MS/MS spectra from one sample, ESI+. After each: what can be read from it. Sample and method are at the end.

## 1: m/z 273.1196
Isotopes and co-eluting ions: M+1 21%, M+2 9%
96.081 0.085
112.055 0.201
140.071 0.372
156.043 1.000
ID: Ion formula probably C13H18N2NaO3+. Retention time: 257 s.
Peak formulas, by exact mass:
m/z 96.081 C6H10N+
m/z 140.071 C7H10NO2+
m/z 156.043 C8H7NNaO+

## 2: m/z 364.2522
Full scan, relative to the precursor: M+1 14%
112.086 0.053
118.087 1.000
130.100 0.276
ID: Low-mass fragments fit 118.087 C5H12NO2+. Retention time: 261 s.

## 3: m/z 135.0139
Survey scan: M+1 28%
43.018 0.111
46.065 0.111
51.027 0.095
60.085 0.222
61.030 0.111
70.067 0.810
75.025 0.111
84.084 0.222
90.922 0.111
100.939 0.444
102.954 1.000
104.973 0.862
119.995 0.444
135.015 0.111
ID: Reads as inorganic or metal-containing ion. A better scan would help confirm this. Retention time: 262 s.

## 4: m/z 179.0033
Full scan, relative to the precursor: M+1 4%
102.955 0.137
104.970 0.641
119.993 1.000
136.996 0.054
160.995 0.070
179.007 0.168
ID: Reads as inorganic or metal-containing ion. Retention time: 263 s.

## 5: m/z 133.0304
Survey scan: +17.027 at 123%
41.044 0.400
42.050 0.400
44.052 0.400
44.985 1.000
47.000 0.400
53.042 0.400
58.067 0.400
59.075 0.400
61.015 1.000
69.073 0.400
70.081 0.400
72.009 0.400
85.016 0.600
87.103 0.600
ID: Low-mass fragments fit 58.067 C3H8N+. Retention time: 264 s.

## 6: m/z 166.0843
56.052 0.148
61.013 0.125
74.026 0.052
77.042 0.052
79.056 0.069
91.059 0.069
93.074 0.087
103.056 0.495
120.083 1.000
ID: Ion formula probably C9H12NO2+. Retention time: 264 s.
Candidates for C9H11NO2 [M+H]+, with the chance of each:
Phenylalanine, NC(Cc1ccccc1)C(=O)O 26%
something else 74%
Peak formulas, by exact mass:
m/z 79.056 C6H7+
m/z 103.056 C8H7+
m/z 120.083 C8H10N+

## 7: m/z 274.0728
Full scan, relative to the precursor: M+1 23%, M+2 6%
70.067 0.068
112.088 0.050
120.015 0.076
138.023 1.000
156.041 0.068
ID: Low-mass fragments fit 70.067 C4H8N+. Ranked ion formulas (unconfirmed): C11H16NO5S+ (62% of fragment height). Retention time: 264 s.

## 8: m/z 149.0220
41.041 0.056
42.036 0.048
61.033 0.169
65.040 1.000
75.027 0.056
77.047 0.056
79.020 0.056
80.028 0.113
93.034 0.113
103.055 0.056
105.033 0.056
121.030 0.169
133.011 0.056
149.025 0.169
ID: Ion formula probably C8H5O3+. Retention time: 265 s.
Peak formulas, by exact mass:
m/z 65.040 C5H5+
m/z 93.034 C6H5O+
m/z 105.033 C7H5O+
m/z 121.030 C7H5O2+
m/z 149.025 C8H5O3+ precursor

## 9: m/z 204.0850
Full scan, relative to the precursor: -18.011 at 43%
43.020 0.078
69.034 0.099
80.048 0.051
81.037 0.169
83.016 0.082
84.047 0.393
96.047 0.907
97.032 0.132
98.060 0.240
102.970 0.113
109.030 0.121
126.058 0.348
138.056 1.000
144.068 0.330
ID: Ion formula C8H14NO5+; adduct and structure open. Another ion of the same compound would help confirm this. Much of the strong signal is not assigned to this ion. Retention time: 266 s.

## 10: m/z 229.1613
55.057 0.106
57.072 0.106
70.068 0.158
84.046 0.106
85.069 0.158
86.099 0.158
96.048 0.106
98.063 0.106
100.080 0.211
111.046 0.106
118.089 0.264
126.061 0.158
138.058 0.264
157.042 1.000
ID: Not annotated. Retention time: 266 s.

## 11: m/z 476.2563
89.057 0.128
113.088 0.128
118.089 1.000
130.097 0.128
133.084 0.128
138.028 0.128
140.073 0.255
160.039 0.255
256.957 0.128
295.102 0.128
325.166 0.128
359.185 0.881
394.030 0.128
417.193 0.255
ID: Low-mass fragments fit 140.073 C7H10NO2+. Retention time: 266 s.

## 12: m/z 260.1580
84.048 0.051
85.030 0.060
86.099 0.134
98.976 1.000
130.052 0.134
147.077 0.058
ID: Low-mass fragments fit 86.099 C5H12N+. Retention time: 268 s.

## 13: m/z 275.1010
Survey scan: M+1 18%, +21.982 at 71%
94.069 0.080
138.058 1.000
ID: Ion formula C14H15N2O4+; adduct and structure open. Another ion of the same compound would help confirm this. Much of the strong signal is not assigned to this ion. Retention time: 268 s.

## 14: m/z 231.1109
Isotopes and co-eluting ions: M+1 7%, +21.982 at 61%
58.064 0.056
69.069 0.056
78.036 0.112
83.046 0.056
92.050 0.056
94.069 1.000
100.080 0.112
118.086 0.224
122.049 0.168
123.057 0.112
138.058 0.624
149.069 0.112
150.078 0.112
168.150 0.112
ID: Low-mass fragments fit 69.069 C5H9+. Retention time: 269 s.

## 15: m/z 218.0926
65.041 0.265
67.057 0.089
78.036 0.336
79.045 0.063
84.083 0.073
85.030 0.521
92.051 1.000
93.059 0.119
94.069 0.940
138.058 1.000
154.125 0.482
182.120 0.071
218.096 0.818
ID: Low-mass fragments fit 85.030 C4H5O2+, 84.083 C5H10N+. Retention time: 271 s.

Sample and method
Organism or sample type: Haliotis discus hannai
Acquired on: ABI Sciex 5600 TripleTOF
Acclimation: 30 °C for 62 days
Treatment: 31 °C acute heat for 3 hours
Material: hepatopancreas
Method: positive ion mode, HILIC
Sample metadata: chromatography: HILIC; Acquity UPLC BEH Amide (100 x 2.1mm, 1.7µm); heat exposure: group H exposure to 31°C for 3hours
Title: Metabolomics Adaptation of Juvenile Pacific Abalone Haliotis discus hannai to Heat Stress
